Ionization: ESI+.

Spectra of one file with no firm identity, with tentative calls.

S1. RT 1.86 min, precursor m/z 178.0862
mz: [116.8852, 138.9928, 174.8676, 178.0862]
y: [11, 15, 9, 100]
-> Ion formula probably C10H12NO2+.

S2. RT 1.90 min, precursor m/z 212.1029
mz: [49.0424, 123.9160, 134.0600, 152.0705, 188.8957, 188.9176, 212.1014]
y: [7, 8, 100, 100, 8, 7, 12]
ann: [null, null, "C8H8NO+ (loss of CH6N2O2)", "C8H10NO2+ (loss of CH4N2O)", null, null, "C9H14N3O3+ (precursor)"]
-> Likely formula C9H13N3O3 ([M+H]+, ion C9H14N3O3+).

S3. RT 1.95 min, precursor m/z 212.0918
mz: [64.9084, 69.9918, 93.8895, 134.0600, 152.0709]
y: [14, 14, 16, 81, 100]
ann: [null, "C2NO2+", null, "C8H8NO+ (loss of C2H6O3)", "C8H10NO2+ (loss of C2H4O2)"]
-> Likely formula C10H13NO4 ([M+H]+, ion C10H14NO4+).

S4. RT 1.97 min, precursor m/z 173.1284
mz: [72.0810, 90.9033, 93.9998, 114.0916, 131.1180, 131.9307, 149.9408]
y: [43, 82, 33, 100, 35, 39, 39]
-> Likely formula C8H16N2O2 ([M+H]+, ion C8H17N2O2+). Some main peaks are unassigned, so the spectrum may be mixed.

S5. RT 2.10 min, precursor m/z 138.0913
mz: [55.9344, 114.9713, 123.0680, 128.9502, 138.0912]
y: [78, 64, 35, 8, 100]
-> The ion is C8H12NO+. Some main peaks are unassigned, so the spectrum may be mixed.

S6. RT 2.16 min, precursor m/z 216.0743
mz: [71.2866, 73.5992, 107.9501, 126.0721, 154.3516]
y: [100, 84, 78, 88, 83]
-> The ion is C9H11N3NaO2+. Another ion of the same compound would help confirm this. Some main peaks are unassigned, so the spectrum may be mixed.

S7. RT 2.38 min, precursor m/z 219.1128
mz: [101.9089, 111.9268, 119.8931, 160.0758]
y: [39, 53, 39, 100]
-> Likely formula C12H14N2O2 ([M+H]+, ion C12H15N2O2+). Some main peaks are unassigned, so the spectrum may be mixed.

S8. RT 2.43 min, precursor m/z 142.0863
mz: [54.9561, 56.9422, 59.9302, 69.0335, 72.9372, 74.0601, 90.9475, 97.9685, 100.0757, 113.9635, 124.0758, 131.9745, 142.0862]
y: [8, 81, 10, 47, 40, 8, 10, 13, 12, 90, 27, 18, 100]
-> Ion formula probably C7H12NO2+. Some main peaks are unassigned, so the spectrum may be mixed.

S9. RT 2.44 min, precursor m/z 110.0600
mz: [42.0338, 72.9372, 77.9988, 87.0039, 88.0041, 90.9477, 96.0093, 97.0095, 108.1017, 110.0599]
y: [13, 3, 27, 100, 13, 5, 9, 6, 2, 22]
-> The ion is C6H8NO+. May be an in-source fragment. Some main peaks are unassigned, so the spectrum may be mixed.

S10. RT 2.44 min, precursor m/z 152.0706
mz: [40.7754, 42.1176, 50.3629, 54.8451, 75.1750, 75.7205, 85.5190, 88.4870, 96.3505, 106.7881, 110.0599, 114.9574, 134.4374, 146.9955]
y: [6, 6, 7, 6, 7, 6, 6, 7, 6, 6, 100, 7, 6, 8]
ann: [null, null, null, null, null, null, null, null, null, null, "C6H8NO+ (loss of C2H2O)", null, null, null]
-> Likely formula C8H9NO2 ([M+H]+, ion C8H10NO2+).
Candidates for C8H9NO2 [M+H]+, with the chance of each: Acetaminophen, CC(=O)Nc1ccc(O)cc1, p=0.27; none of these, p=0.73

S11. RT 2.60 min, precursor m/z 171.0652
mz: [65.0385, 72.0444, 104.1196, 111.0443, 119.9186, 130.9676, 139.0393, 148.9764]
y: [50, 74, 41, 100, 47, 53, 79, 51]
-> Likely formula C8H10O4 ([M+H]+, ion C8H11O4+).

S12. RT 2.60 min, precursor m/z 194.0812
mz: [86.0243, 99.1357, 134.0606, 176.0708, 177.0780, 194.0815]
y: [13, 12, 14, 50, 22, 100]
ann: ["C3H4NO2+", null, "C8H8NO+ (loss of C2H4O2)", "C10H10NO2+ (loss of H2O)", "C10H11NO2+•", "C10H12NO3+ (precursor)"]
-> Likely formula C10H11NO3 ([M+H]+, ion C10H12NO3+).

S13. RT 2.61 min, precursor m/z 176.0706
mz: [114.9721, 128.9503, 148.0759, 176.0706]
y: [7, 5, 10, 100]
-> Likely formula C10H9NO2 ([M+H]+, ion C10H10NO2+).

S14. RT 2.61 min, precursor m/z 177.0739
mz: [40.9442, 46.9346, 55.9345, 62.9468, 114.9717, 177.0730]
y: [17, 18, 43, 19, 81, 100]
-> Ion formula probably C10H10NO2+. What was isolated is the M+1 isotope of that ion.

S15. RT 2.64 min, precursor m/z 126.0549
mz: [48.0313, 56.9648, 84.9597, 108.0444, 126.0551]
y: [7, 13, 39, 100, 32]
ann: [null, null, null, "C6H6NO+ (loss of H2O)", "C6H8NO2+ (precursor)"]
-> Likely formula C6H7NO2 ([M+H]+, ion C6H8NO2+).

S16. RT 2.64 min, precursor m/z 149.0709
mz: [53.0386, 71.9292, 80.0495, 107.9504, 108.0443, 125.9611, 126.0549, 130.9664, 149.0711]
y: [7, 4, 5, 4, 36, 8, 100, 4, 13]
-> Ion formula probably C8H9N2O+. Some main peaks are unassigned, so the spectrum may be mixed.

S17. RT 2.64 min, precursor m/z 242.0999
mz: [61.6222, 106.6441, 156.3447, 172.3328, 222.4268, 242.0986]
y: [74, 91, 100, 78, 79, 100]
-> The ion is C9H17NNaO5+. Another ion of the same compound would help confirm this. Some main peaks are unassigned, so the spectrum may be mixed.

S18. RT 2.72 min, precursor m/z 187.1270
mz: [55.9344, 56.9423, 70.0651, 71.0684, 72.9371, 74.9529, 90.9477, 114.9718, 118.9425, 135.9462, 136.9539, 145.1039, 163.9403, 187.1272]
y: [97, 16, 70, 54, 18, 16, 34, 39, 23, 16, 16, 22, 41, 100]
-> The ion is C8H16N3O2+. What was isolated is the M+1 isotope of that ion.

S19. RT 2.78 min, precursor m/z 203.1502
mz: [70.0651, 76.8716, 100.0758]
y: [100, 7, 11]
ann: ["C4H8N+", null, "C5H10NO+"]
-> Likely formula C8H18N4O2 ([M+H]+, ion C8H19N4O2+). Likely class: Carboxylic acids and derivatives.
Candidates for C8H18N4O2 [M+H]+, with the chance of each: Arginine ethyl ester, CCOC(=O)C(N)CCCNC(=N)N, p=0.27; Symmetric dimethylarginine, CN=C(NC)NCCCC(N)C(=O)O, p=0.06; N,N-dimethylarginine, [H]N=C(NCCCC(N)C(=O)O)N(C)C, p=0.04; none of these, p=0.63

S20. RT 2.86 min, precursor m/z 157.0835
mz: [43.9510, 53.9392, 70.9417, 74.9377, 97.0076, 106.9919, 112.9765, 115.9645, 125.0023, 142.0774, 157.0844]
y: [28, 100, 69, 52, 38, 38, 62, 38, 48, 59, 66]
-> Ion formula probably C6H14NaO3+. The call may need more than this one scan. Some main peaks are unassigned, so the spectrum may be mixed.

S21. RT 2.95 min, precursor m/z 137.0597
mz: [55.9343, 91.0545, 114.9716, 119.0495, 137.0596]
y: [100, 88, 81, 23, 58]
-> Likely formula C8H8O2 ([M+H]+, ion C8H9O2+). Some main peaks are unassigned, so the spectrum may be mixed.

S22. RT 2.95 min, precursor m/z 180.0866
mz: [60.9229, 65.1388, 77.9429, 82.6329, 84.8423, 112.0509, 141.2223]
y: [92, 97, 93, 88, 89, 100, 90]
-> Ion formula probably C6H14NO5+. Some main peaks are unassigned, so the spectrum may be mixed.

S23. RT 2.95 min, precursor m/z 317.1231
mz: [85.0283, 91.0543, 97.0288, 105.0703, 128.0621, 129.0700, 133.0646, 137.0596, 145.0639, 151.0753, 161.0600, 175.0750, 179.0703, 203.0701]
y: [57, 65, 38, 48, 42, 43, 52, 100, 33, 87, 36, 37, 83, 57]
ann: ["C4H5O2+", "C7H7+", "C5H5O2+", "C8H9+", "C10H8+•", "C10H9+", "C9H9O+", "C8H9O2+", "C10H9O+", "C9H11O2+", "C10H9O2+", "C11H11O2+", "C10H11O3+", "C12H11O3+"]
-> Tentatively Hydroxytyrosol 1-O-glucoside, OCC1OC(OCCc2ccc(O)c(O)c2)C(O)C(O)C1O or a related isomer (C14H20O8, [M+H]+).
Candidates for C14H20O8 [M+H]+, with the chance of each: Hydroxytyrosol 1-O-glucoside, OCC1OC(OCCc2ccc(O)c(O)c2)C(O)C(O)C1O, p=0.10; none of these, p=0.90

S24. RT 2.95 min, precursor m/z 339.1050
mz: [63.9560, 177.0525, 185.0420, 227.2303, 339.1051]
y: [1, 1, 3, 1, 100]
ann: [null, "C8H10NaO3+", "C6H10NaO5+", null, "C14H20NaO8+ (precursor)"]
-> Likely formula C14H20O8 ([M+Na]+, ion C14H20NaO8+).
Candidates for C14H20O8 [M+Na]+, with the chance of each: CC(C)=C1OC(C)=C(OC2OC(CO)C(O)C(O)C2O)C1=O, p=0.30; 3,4-Dimethoxyphenyl beta-D-glucoside, COc1ccc(OC2OC(CO)C(O)C(O)C2O)cc1OC, p=0.15; taxicatin, COc1cc(OC)cc(OC2OC(CO)C(O)C(O)C2O)c1, p=0.09; none of these, p=0.46

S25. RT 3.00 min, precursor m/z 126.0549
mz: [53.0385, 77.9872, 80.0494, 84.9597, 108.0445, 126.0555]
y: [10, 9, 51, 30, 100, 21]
ann: ["C4H5+ (loss of C2H3NO2)", null, "C5H6N+ (loss of CH2O2)", null, "C6H6NO+ (loss of H2O)", "C6H8NO2+ (precursor)"]
-> Likely formula C6H7NO2 ([M+H]+, ion C6H8NO2+).

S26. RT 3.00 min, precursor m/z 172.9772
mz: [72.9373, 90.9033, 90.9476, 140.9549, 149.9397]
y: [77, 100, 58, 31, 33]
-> Reads as inorganic or metal-containing ion.

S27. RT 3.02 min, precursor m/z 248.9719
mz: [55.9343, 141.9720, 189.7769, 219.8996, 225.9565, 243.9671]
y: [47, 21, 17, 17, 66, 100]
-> Reads as inorganic or metal-containing ion.

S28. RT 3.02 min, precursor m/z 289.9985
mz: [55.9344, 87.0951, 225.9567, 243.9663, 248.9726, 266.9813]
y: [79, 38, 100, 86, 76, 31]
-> Reads as inorganic or metal-containing ion.

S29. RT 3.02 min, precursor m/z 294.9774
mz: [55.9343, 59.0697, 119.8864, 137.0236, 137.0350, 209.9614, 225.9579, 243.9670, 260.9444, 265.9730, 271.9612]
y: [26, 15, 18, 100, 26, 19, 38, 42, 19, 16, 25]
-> Reads as inorganic or metal-containing ion.
